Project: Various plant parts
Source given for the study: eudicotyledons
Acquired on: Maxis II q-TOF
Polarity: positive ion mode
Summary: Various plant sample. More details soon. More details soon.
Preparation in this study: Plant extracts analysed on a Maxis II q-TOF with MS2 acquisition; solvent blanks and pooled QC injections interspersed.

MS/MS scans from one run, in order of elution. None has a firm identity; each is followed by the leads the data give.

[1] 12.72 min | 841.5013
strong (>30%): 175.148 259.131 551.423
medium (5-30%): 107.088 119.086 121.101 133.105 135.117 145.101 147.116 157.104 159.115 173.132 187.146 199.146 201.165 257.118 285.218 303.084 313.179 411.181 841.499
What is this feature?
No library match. No formula scored well. Low-mass fragments fit 173.132 C13H17+, 145.101 C11H13+, 119.086 C9H11+.

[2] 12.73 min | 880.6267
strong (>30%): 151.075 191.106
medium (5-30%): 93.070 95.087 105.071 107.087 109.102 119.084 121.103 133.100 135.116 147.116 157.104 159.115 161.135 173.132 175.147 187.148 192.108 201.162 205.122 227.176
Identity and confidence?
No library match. No formula scored well. Low-mass fragments fit 173.132 C13H17+, 109.102 C8H13+, 93.070 C7H9+.

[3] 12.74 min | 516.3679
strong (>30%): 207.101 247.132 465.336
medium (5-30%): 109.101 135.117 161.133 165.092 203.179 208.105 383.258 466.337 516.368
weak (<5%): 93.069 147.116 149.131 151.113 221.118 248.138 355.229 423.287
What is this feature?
Tentative composition C31H50NO5+. Estimated probability 0.78.
Assigned peaks: 516.368 C31H50NO5+ (precursor); 423.287 C28H39O3+ (C3H11NO2 lost); 383.258 C25H35O3+ (C6H15NO2 lost); 247.132 C15H19O3+; 221.118 C13H17O3+; 207.101 C12H15O3+; 165.092 C10H13O2+; 151.113 C10H15O+; 109.101 C8H13+

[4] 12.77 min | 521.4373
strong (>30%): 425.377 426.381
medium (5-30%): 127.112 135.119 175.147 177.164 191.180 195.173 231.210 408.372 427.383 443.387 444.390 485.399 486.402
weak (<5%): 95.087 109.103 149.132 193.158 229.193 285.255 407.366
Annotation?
Tentative composition C32H58NO4+. What was isolated is the M+1 isotope of that ion. Estimated probability 0.53.

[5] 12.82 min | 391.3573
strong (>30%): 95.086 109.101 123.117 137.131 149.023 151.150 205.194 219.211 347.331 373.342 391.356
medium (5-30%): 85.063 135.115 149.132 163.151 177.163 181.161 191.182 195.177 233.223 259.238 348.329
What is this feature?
Tentatively the lipid FA 26:3 (C26H46O2, [M+H]+).

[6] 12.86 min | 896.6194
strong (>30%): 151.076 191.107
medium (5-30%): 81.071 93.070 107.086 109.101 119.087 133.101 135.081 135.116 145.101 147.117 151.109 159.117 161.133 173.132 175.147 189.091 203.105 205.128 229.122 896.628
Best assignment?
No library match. No formula scored well. Low-mass fragments fit 173.132 C13H17+, 151.076 C9H11O2+, 145.101 C11H13+, 135.081 C9H11O+, 109.101 C8H13+, 107.086 C8H11+, 93.070 C7H9+.

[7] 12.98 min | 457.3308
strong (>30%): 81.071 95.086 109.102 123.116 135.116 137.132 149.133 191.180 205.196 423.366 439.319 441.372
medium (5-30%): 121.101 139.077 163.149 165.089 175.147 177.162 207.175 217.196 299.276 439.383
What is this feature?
Ion C29H45O4+, likely [M+H]+ of C29H44O4; structure open. Estimated probability 0.83.
Assigned peaks: 439.319 C29H43O3+ (H2O lost); 207.175 C14H23O+; 205.196 C15H25+; 191.180 C14H23+; 137.132 C10H17+; 109.102 C8H13+; 95.086 C7H11+; 81.071 C6H9+

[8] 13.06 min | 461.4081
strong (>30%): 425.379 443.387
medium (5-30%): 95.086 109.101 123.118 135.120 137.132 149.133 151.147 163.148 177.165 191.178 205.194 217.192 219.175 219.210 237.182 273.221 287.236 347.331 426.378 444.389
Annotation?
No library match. No formula scored well. Low-mass fragments fit 137.132 C10H17+, 109.101 C8H13+, 95.086 C7H11+.

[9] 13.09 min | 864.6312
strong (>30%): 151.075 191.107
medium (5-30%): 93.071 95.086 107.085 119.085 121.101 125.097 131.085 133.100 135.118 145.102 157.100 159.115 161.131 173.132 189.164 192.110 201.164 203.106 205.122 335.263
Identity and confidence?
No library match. No formula scored well. Low-mass fragments fit 173.132 C13H17+, 125.097 C8H13O+, 119.085 C9H11+, 107.085 C8H11+, 95.086 C7H11+.

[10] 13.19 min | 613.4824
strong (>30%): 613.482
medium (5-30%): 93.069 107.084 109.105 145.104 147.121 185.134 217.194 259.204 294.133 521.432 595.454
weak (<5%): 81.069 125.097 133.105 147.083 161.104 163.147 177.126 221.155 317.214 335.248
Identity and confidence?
Tentative composition C39H65O5+.

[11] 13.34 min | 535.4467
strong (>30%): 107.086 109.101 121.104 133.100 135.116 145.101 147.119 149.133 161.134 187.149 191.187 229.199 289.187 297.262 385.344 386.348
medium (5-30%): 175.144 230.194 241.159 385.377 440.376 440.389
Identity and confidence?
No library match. No formula scored well. Low-mass fragments fit 145.101 C11H13+, 109.101 C8H13+, 107.086 C8H11+.

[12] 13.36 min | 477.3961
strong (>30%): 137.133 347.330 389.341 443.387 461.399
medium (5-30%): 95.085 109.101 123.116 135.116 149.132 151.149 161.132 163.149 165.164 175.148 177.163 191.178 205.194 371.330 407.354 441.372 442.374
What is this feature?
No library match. No formula scored well. Low-mass fragments fit 165.164 C12H21+, 137.133 C10H17+, 109.101 C8H13+, 95.085 C7H11+.

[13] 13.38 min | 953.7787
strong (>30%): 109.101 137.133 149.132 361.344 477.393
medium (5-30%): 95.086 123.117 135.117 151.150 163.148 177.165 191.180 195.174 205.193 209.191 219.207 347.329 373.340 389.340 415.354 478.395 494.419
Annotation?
Possibly a dimer of the ion at 477.393. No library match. No formula scored well. Low-mass fragments fit 109.101 C8H13+, 95.086 C7H11+.

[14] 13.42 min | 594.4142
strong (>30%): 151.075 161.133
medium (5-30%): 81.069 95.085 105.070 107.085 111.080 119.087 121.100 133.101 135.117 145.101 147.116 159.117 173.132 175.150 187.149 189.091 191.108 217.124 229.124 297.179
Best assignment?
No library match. No formula scored well. Low-mass fragments fit 173.132 C13H17+, 145.101 C11H13+, 107.085 C8H11+, 105.070 C8H9+, 95.085 C7H11+.

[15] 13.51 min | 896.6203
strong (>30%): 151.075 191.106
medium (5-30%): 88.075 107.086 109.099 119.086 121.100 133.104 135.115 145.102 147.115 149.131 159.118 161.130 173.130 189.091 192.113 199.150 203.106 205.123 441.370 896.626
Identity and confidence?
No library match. No formula scored well. Low-mass fragments fit 145.102 C11H13+, 119.086 C9H11+, 107.086 C8H11+, 88.075 C4H10NO+.

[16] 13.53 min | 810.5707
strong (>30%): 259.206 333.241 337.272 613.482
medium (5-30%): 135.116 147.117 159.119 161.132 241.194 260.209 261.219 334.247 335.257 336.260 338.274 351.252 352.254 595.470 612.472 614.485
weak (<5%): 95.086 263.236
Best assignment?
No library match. No formula scored well.

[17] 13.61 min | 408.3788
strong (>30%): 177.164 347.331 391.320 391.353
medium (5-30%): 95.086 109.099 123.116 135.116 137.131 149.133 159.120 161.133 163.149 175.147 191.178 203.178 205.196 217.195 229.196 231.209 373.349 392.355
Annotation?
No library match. No formula scored well. Losses from the precursor: NH3 to 391.353.

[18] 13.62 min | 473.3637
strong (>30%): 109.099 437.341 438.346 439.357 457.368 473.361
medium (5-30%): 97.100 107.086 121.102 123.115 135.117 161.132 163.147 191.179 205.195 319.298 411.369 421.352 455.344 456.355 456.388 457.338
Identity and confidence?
Tentative composition C30H49O4+. This ion alone may not settle the call.

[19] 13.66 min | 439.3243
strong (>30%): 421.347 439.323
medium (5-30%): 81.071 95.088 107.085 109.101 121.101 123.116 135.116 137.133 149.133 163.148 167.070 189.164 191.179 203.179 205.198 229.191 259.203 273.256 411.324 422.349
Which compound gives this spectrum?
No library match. No formula scored well. Low-mass fragments fit 137.133 C10H17+, 109.101 C8H13+, 107.085 C8H11+.

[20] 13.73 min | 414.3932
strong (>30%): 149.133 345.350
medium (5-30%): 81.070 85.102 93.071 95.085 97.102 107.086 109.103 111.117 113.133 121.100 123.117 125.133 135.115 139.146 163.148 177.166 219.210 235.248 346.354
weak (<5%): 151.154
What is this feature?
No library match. No formula scored well. Low-mass fragments fit 125.133 C9H17+, 113.133 C8H17+, 111.117 C8H15+, 107.086 C8H11+, 95.085 C7H11+, 93.071 C7H9+, 85.102 C6H13+, 81.070 C6H9+.

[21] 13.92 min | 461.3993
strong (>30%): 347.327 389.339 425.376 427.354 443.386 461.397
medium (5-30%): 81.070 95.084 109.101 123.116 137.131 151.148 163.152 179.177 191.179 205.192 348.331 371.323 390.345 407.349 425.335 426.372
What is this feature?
Tentative composition C30H53O3+.

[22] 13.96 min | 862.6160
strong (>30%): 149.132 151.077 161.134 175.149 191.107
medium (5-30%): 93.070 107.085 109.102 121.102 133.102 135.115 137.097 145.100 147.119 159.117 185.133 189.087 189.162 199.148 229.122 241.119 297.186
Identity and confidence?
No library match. No formula scored well. Low-mass fragments fit 107.085 C8H11+, 93.070 C7H9+.
